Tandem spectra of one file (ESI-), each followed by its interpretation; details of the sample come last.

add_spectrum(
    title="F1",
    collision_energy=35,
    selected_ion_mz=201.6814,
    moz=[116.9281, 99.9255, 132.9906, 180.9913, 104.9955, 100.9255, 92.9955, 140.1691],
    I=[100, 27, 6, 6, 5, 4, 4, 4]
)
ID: Likely inorganic or metal-containing ion. (p = 0.80). RT 10.1 min.

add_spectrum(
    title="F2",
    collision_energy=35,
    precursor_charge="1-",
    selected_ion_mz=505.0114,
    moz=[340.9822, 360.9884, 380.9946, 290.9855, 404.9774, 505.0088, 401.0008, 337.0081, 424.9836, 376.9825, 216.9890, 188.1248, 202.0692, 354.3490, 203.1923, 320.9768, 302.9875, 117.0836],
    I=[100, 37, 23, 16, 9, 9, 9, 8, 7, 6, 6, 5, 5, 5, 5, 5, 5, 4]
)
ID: Likely inorganic or metal-containing ion. (p = 0.80). RT 10.1 min.

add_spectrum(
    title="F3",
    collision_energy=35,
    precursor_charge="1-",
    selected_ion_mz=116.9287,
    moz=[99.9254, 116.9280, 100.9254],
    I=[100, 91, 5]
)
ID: Likely inorganic or metal-containing ion. This scan alone may not settle the call. (p = 0.78). RT 10.2 min.

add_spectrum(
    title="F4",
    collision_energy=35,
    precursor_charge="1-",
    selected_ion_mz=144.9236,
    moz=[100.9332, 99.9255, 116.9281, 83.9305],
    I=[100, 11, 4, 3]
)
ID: Likely inorganic or metal-containing ion. (p = 0.80). RT 10.2 min.

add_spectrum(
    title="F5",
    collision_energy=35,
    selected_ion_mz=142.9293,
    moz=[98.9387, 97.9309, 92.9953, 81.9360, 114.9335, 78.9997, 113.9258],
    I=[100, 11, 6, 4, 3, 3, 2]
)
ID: Likely inorganic or metal-containing ion. (p = 0.80). RT 10.2 min.

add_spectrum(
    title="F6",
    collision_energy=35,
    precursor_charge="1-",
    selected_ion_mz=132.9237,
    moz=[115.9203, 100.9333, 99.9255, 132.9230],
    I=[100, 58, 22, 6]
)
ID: Likely inorganic or metal-containing ion. (p = 0.80). RT 10.3 min.

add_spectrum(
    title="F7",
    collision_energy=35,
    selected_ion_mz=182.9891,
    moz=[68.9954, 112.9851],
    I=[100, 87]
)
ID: The ion is C3HF6O2-. This scan alone may not settle the call. (p = 0.97). RT 10.3 min.
Peak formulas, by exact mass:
  68.9954: CF3-
  112.9851: C2F3O2- (loss of CHF3)

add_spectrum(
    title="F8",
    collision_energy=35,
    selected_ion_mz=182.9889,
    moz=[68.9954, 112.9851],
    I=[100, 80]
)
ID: The ion is C3HF6O2-. This scan alone may not settle the call. (p = 0.98). RT 10.4 min.
Peak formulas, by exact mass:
  68.9954: CF3-
  112.9851: C2F3O2- (loss of CHF3)

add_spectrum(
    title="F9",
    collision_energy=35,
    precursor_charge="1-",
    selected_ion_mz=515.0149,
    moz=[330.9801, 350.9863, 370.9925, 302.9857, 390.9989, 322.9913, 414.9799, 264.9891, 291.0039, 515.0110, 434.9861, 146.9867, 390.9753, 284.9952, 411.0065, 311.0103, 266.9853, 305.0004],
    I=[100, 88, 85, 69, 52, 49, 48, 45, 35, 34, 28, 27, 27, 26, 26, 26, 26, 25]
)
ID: Likely metal adduct ion. (p = 0.76). RT 10.4 min.

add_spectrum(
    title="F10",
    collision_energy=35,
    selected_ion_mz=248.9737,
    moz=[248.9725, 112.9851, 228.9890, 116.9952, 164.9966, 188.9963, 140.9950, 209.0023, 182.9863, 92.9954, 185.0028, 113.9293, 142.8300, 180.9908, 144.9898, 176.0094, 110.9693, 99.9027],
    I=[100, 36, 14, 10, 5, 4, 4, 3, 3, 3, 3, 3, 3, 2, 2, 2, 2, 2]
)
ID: Likely inorganic or metal-containing ion. This scan alone may not settle the call. (p = 0.78). RT 10.5 min.

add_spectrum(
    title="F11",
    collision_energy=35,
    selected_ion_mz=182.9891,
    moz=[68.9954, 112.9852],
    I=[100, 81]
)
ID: The ion is C3HF6O2-. (p = 0.94). RT 10.6 min.
Peak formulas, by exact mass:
  68.9954: CF3-
  112.9852: C2F3O2- (loss of CHF3)

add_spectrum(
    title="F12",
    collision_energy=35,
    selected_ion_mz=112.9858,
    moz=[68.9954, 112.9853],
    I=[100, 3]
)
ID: The ion is C2F3O2-. Likely class: Carboxylic acids and derivatives. Possibly formed in the source. (p = 0.97). RT 10.6 min.
Peak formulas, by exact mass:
  68.9954: CF3- (loss of CO2)
  112.9853: C2F3O2- precursor

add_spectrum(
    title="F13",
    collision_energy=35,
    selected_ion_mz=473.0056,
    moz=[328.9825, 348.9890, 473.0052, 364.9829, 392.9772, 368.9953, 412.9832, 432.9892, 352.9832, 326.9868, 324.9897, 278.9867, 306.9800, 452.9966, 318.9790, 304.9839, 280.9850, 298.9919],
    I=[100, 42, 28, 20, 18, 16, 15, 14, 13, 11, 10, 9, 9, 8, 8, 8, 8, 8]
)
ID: Likely metal adduct ion. (p = 0.57). RT 10.6 min.

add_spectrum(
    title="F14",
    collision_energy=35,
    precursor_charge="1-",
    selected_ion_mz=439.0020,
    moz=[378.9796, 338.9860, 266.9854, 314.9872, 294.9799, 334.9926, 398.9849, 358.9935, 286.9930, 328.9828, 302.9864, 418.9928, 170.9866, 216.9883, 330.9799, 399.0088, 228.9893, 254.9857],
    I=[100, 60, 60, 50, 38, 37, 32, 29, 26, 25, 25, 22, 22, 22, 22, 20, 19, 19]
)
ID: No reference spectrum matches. Formula: undetermined. Mass differences fit HF to 418.9928, C2H4O2 to 378.9796. RT 10.6 min.

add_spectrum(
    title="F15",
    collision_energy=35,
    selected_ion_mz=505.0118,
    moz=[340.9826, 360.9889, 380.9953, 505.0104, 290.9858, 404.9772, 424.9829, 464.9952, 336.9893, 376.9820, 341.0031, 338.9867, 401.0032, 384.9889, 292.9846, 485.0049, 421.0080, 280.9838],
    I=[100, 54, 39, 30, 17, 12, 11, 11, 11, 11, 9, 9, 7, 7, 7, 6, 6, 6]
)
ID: Likely inorganic or metal-containing ion. This scan alone may not settle the call. (p = 0.78). RT 10.7 min.

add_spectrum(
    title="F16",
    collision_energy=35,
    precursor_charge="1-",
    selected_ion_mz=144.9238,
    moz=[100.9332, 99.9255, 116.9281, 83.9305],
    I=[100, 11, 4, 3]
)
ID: Likely inorganic or metal-containing ion. (p = 0.80). RT 10.7 min.

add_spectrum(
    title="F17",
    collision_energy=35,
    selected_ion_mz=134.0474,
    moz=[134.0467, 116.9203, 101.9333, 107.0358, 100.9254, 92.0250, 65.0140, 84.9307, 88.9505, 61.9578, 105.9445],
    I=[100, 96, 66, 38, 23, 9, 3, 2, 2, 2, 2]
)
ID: The ion is C5H4N5-. Much of the strong signal is not assigned to this ion. RT 10.7 min.

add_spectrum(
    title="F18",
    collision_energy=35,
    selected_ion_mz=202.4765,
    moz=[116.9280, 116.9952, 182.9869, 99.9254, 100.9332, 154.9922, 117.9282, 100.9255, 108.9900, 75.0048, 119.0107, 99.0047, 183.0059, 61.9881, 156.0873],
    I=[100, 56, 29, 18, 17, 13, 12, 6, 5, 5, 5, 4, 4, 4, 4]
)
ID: Likely multiply charged ion. This ion alone may not settle the call. (p = 0.90) The spectrum may be mixed. RT 10.7 min.

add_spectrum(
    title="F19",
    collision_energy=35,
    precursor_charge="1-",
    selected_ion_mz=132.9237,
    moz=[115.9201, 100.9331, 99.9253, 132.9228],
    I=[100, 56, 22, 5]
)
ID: Likely inorganic or metal-containing ion. (p = 0.80). RT 10.7 min.

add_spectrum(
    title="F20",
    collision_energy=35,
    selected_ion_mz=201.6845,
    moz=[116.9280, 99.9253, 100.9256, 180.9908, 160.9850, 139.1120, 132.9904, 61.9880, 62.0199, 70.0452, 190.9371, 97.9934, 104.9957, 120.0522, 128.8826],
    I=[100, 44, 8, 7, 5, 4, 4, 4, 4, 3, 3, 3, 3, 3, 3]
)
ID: Likely inorganic or metal-containing ion. (p = 0.80). RT 10.8 min.

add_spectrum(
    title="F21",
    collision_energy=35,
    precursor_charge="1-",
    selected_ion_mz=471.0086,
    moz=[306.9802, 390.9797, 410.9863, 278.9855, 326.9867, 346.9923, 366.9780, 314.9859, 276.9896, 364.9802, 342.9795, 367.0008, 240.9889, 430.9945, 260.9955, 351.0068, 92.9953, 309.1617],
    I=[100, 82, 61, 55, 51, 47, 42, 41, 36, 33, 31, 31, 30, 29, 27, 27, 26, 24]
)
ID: Likely inorganic or metal-containing ion. This scan alone may not settle the call. (p = 0.78). RT 10.8 min.

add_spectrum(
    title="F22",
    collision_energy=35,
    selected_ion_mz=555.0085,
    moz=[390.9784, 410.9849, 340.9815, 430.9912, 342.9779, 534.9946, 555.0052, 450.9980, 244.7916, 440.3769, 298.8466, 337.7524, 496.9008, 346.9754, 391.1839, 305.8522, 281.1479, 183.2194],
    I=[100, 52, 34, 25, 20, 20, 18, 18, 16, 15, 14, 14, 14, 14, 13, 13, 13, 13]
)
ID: Likely inorganic or metal-containing ion. (p = 0.80). RT 10.8 min.

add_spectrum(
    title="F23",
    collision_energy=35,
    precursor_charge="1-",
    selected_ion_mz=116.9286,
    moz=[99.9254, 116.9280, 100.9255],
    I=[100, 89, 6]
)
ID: Likely inorganic or metal-containing ion. This scan alone may not settle the call. (p = 0.78). RT 10.9 min.

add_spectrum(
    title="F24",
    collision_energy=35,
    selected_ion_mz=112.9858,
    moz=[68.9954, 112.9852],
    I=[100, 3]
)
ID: C2F3O2-; most likely C2HF3O2 as [M-H]-. No structure assigned. Likely class: Carboxylic acids and derivatives. This scan alone may not settle the call. (p = 0.90). RT 11.0 min.
Peak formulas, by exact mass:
  68.9954: CF3- (loss of CO2)
  112.9852: C2F3O2- precursor
Chance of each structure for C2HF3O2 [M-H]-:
  48% Trifluoroacetic acid, O=C(O)C(F)(F)F
  9% 2,2-difluoro-2-hydroxyacetyl fluoride, O=C(F)C(O)(F)F
  4% 3,3,4-trifluorodioxetane, FC1OOC1(F)F
  39% not listed

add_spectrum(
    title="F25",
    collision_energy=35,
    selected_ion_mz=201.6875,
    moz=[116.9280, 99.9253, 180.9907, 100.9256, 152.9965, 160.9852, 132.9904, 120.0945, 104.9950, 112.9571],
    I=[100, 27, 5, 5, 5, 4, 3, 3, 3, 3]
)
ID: Likely inorganic or metal-containing ion. (p = 0.80). RT 11.1 min.

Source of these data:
Sample origin: Homo sapiens
Instrument: Thermo Orbitrap Fusion Lumos Tribrid
This injection: material: pre-infusion CD19 CAR-T cells; clinical group: leukemia; method: reversed-phase negative mode; sample source: CAR-T cells; outcome: Short term responders
Data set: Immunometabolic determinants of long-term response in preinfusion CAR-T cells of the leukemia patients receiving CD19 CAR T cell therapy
